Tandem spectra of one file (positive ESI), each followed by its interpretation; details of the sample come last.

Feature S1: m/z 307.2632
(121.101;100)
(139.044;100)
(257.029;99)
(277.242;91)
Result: The ion is C20H35O2+. This scan alone may not settle the call. Much of the strong signal is not assigned to this ion. The spectrum may be mixed. Retention time: 2.7 min. Energy setting: 30.

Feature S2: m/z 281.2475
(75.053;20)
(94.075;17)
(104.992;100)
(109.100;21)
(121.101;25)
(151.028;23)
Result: Peaks explained: 121.101 C9H13+, 109.100 C8H13+. C18H33O2+; most likely C18H32O2 as [M+H]+. No structure assigned. Much of the strong signal is not assigned to this ion. The spectrum may be mixed. Retention time: 2.7 min. Energy setting: 30.

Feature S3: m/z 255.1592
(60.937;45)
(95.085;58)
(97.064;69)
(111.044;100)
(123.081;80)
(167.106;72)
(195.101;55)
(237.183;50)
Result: Tentative composition C14H23O4+. This scan alone may not settle the call. Estimated probability 0.88. The spectrum may be mixed. Retention time: 2.7 min. Energy setting: 30.

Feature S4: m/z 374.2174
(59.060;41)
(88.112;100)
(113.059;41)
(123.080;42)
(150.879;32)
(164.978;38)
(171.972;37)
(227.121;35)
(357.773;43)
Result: Tentative composition C18H32NO7+. This scan alone may not settle the call. Much of the strong signal is not assigned to this ion. The spectrum may be mixed. Retention time: 2.7 min. Energy setting: 30.

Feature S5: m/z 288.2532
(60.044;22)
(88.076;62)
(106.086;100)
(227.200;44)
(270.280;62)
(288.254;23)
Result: [M+H]+ of C16H33NO3; a weak lead is Lauryl diethanolamide, CCCCCCCCCCCC(=O)N(CCO)CCO or something close to it. Estimated probability 0.67. The spectrum may be mixed. Retention time: 2.7 min. Energy setting: 30.
Ranked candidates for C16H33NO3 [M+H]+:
  Lauryl diethanolamide, CCCCCCCCCCCC(=O)N(CCO)CCO 0.32
  none of these 0.68

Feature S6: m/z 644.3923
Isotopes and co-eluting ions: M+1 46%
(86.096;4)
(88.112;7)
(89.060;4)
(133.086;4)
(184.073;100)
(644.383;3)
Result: Tentative composition C33H59NO9P+. Another ion of the same compound would help confirm this. Estimated probability 0.84. Retention time: 2.7 min. Energy setting: 30.

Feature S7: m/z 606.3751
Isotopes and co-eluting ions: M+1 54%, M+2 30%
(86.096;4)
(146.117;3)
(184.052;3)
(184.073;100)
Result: Tentatively the lipid PC 22:2;O (C30H56NO9P, [M+H]+). Estimated probability 0.56. Retention time: 2.7 min. Energy setting: 30.

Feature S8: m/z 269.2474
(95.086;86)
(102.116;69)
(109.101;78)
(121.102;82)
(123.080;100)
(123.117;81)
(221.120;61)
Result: Main product ions: 123.117 C9H15+, 123.080 C8H11O+, 121.102 C9H13+, 109.101 C8H13+, 95.086 C7H11+. Tentative composition C17H33O2+. Estimated probability 0.89. The spectrum may be mixed. Retention time: 2.7 min. Energy setting: 30.

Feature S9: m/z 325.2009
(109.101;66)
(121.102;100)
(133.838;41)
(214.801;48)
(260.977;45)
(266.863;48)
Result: The ion is C18H29O5+. This scan alone may not settle the call. The spectrum may be mixed. Retention time: 2.7 min. Energy setting: 30.

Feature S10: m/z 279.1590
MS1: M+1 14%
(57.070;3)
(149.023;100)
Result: [M+H]+ of C16H22O4; a weak lead is Dibutyl phthalate, CCCCOC(=O)c1ccccc1C(=O)OCCCC or something close to it. Likely class: Benzene and substituted derivatives. Estimated probability 0.55. Retention time: 2.7 min. Energy setting: 30.
Ranked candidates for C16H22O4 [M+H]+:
  Dibutyl phthalate, CCCCOC(=O)c1ccccc1C(=O)OCCCC 0.55
  Diisobutyl phthalate, CC(C)COC(=O)c1ccccc1C(=O)OCC(C)C 0.11
  none of these 0.34

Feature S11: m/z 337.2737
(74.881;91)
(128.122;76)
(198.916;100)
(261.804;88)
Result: Tentative composition C21H37O3+. This scan alone may not settle the call. Much of the strong signal is not assigned to this ion. The spectrum may be mixed. Retention time: 2.7 min. Energy setting: 30.

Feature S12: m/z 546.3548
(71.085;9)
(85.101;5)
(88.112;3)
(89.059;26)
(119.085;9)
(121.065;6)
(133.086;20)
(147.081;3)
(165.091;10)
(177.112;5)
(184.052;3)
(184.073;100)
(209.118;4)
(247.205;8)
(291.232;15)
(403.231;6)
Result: C28H53NO7P+; most likely C28H52NO7P as [M+H]+. No structure assigned. Estimated probability 0.70. The spectrum may be mixed. Retention time: 2.7 min. Energy setting: 30.

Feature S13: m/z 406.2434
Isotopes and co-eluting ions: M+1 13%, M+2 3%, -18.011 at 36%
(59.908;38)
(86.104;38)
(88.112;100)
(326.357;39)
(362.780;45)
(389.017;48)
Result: Tentative composition C19H36NO8+. This scan alone may not settle the call. Much of the strong signal is not assigned to this ion. Retention time: 2.7 min. Energy setting: 30.

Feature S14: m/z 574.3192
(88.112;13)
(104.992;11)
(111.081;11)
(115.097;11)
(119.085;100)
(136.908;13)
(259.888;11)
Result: By mass alone: 119.085 C9H11+, 88.112 C5H14N+. The spectrum may be mixed. Retention time: 2.6 min. Energy setting: 30.

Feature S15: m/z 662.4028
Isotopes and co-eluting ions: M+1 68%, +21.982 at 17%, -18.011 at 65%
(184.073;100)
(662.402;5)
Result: C33H61NO10P+; most likely C33H60NO10P as [M+H]+. No structure assigned. Estimated probability 0.90. Retention time: 2.7 min. Energy setting: 30.

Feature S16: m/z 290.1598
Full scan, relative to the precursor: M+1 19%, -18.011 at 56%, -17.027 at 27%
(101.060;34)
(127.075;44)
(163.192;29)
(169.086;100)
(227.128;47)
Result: Tentative composition C13H24NO6+. Estimated probability 0.75. Retention time: 2.7 min. Energy setting: 30.
Ranked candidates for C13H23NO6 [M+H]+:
  diethyl 2-[(2S)-4-methyl-1-nitropentan-2-yl]propanedioate, CCOC(=O)C(C(=O)OCC)C(CC(C)C)C[N+](=O)[O-] 0.22
  none of these 0.78

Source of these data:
Organism or sample type: Caenorhabditis elegans
Instrument: Thermo Orbitrap ID-X Tribrid
Genotype: osm-8(dr170) mutant
Method: positive mode lipidomics, C18
Medium: NGM plates with OP50, 51 mM NaCl
Time: day 1 adult
Material: whole worms (day 1 adults)
Run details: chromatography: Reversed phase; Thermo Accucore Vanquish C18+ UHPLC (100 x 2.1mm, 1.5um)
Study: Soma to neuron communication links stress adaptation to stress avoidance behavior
